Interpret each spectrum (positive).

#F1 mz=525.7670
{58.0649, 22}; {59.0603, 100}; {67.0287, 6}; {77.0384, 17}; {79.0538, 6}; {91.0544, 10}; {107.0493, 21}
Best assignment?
By mass alone: 107.0493 C7H7O+, 91.0544 C7H7+, 79.0538 C6H7+, 77.0384 C6H5+, 67.0287 C3H3N2+, 59.0603 C2H7N2+, 58.0649 C3H8N+. RT 4.5 min.

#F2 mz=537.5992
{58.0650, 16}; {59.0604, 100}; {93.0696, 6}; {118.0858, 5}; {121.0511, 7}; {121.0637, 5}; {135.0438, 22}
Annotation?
By mass alone: 93.0696 C7H9+, 59.0604 C2H7N2+, 58.0650 C3H8N+. RT 4.5 min.

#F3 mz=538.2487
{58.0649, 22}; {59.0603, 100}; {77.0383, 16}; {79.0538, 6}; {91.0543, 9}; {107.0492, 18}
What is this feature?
By mass alone: 107.0492 C7H7O+, 91.0543 C7H7+, 79.0538 C6H7+, 77.0383 C6H5+, 59.0603 C2H7N2+, 58.0649 C3H8N+. Formula candidates: C36H32N3O2+ 0.37. RT 4.5 min.

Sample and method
Organism listed for the study: Water
Run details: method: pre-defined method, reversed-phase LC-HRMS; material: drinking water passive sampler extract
Keywords: Network
